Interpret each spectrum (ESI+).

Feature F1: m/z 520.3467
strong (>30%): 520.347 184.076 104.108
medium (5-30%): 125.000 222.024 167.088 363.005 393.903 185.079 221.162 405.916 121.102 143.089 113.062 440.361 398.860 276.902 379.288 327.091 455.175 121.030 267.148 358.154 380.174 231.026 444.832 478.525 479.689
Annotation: Fragments with one fitting formula: 121.102 C9H13+, 104.108 C5H14NO+. Possible markers: 104.108 (choline). It comes off at 5.8 min.

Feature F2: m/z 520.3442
strong (>30%): 520.346 184.075 104.108
medium (5-30%): 185.080 125.000 419.274 294.981 518.338 86.094 342.057 480.754 81.069 125.068 503.343
weak (<5%): 489.008 464.213 235.979 258.115 485.168 315.068 315.180 517.354 105.106 174.034 231.104 483.543 518.413 162.114
Annotation: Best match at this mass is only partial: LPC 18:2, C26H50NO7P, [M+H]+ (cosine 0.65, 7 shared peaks). Fragments with one fitting formula: 104.108 C5H14NO+. Possible markers: 104.108 (choline). It comes off at 5.9 min.

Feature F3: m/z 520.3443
strong (>30%): 184.075 520.346 104.108
medium (5-30%): 125.001 337.283 185.082 86.102 130.136 502.331 504.300
weak (<5%): 117.031 195.124 258.121 152.062 241.197 365.193 417.089 419.152 130.023 227.133 379.303 471.218 135.105 242.929 337.208 420.191 81.066 307.126
Annotation: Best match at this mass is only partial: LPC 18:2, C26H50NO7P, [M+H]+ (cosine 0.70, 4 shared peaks). Fragments with one fitting formula: 104.108 C5H14NO+. Possible markers: 104.108 (choline). It comes off at 5.9 min.

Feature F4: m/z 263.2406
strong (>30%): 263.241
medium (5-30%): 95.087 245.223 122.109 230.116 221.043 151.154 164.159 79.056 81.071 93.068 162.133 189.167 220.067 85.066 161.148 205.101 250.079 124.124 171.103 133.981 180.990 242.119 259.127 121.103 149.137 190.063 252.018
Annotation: No confident match or formula. It comes off at 5.9 min.

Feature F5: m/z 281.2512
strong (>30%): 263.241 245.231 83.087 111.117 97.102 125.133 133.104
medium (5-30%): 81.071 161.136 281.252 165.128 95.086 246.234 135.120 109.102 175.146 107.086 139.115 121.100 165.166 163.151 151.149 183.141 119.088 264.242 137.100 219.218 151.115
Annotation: Precursor loses H2O to 263.241, 2 H2O to 245.231. Fragments with one fitting formula: 81.071 C6H9+. It comes off at 5.9 min.

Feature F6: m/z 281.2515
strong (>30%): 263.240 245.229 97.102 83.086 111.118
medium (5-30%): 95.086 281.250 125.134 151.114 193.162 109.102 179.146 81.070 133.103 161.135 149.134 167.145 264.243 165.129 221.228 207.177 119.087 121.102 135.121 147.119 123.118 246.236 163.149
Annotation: Precursor loses H2O to 263.240, 2 H2O to 245.229. Fragments with one fitting formula: 81.070 C6H9+. It comes off at 6.0 min.

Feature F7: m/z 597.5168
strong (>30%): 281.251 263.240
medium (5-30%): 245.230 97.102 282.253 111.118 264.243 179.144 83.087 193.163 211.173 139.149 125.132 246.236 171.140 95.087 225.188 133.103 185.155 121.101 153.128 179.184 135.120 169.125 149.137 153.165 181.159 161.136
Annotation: Fragments with one fitting formula: 153.165 C11H21+, 139.149 C10H19+, 125.132 C9H17+, 121.101 C9H13+, 111.118 C8H15+, 97.102 C7H13+, 83.087 C6H11+. It comes off at 6.0 min.

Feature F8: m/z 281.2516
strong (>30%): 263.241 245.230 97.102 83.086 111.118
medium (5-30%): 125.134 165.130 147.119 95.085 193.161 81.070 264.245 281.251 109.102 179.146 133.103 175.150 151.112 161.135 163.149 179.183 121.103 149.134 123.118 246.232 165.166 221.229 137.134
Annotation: Precursor loses H2O to 263.241, 2 H2O to 245.230, C2H4O2 to 221.229. Fragments with one fitting formula: 81.070 C6H9+. It comes off at 6.0 min.

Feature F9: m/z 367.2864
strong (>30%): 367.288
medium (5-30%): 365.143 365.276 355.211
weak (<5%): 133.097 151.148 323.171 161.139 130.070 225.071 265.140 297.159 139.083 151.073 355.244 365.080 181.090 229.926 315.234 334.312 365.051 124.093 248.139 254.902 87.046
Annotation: Fragments with one fitting formula: 161.139 C6H17N4O+, 151.148 C11H19+, 133.097 C5H13N2O2+. It comes off at 6.0 min.

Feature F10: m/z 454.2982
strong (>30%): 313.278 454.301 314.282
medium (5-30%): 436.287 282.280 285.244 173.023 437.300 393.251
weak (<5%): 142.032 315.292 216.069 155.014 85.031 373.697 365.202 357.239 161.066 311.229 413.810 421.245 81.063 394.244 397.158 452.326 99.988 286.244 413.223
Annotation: Precursor loses H2O to 436.287, C2H8NO4P to 313.278. It comes off at 6.0 min.

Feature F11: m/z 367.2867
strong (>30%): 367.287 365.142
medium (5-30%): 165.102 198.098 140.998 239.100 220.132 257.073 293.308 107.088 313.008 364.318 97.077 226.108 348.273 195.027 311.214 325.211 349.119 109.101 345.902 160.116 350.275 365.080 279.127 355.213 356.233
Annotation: Fragments with one fitting formula: 109.101 C8H13+, 97.077 C5H9N2+. It comes off at 6.0 min.

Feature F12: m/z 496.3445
strong (>30%): 184.076 [C12H10NO+] 496.344 [precursor]
medium (5-30%): 125.002 185.080 313.280 239.235 253.037 438.236 239.158 329.247 [C22H33O2+ loss of C2H18NO5P] 439.270
weak (<5%): 167.987 388.009 313.057 397.184 312.196 [C13H31NO5P+ loss of C11H20O2] 332.170 242.101 463.219 331.275 337.109 396.178 183.954 186.074 228.091 481.246 228.979 397.165
Annotation: Composition C24H51NO7P+; not identified further. Class: Glycerophospholipids. This scan alone may not settle the call. It comes off at 6.0 min.

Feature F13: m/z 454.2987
strong (>30%): 313.278 454.300 [precursor]
medium (5-30%): 314.282 285.248 436.287 [C28H38NO3+ loss of H2O] 216.065 [C12H10NO3+]
weak (<5%): 393.240 315.284 140.070 282.283 437.288 436.222 173.134 231.038 382.985 155.009 232.869 283.283
Annotation: Tentative composition C28H40NO4+. This scan alone may not settle the call. It comes off at 6.0 min.

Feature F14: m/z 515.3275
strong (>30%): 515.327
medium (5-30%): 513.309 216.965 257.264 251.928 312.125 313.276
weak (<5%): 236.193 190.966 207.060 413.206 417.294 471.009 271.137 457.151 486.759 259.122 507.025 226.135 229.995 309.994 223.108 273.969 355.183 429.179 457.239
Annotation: Composition C29H49NaO4P+; not identified further. This ion alone may not settle the call. It comes off at 6.0 min.

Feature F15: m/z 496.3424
strong (>30%): 184.077 [C12H10NO+]
medium (5-30%): 239.247 313.277 125.002 185.080 98.994
weak (<5%): 494.329 395.173 178.940 184.016 479.176 133.109 474.234 459.828 494.249 86.097 191.047 291.239 221.044 239.141 250.258 300.886 314.291 397.153 432.978 89.049 331.270 353.315
Annotation: Tentative composition C24H51NO7P+. Class: Glycerophospholipids. It comes off at 6.0 min.

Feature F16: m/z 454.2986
strong (>30%): 313.279 454.300 [precursor]
medium (5-30%): 436.286 [C28H38NO3+ loss of H2O] 314.280 285.243 [C17H33O3+ loss of C11H7NO] 282.282 216.067 [C12H10NO3+] 393.236
weak (<5%): 436.238 283.283 217.075 451.312 244.044 437.287 439.257 315.282 180.965 285.130 339.092 98.988 237.182 313.222 421.253 116.072 296.285 419.323 210.949 393.286
Annotation: Tentative composition C28H40NO4+. This scan alone may not settle the call. It comes off at 6.0 min.

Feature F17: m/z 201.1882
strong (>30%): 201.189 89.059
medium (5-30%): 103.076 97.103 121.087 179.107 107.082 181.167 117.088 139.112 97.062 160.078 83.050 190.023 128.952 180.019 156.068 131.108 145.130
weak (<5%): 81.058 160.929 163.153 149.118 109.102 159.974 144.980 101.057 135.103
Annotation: Unassigned. It comes off at 6.1 min.

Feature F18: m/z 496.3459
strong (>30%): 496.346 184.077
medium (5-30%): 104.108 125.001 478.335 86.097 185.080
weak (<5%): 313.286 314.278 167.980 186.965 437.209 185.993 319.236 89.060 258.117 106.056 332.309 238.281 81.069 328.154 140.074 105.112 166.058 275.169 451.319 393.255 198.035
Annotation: Precursor loses H2O to 478.335. Fragments with one fitting formula: 104.108 C5H14NO+, 86.097 C5H12N+. Possible markers: 104.108 (choline). It comes off at 6.1 min.

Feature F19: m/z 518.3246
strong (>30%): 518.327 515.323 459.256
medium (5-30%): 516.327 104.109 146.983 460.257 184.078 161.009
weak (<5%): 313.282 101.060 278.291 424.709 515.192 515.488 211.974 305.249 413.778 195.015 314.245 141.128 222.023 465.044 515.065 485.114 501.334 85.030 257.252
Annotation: Tentative composition C24H50NNaO7P+. It comes off at 6.2 min.

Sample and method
Species: Homo sapiens
Mass spectrometer: impact
Sample metadata: material: feces; clinical group: healthy; extract: ethanol-water (9:1); time: day 12; method: C18 reverse phase, ESI positive, Maxis Impact HD
Dataset: Malawi Legume Study
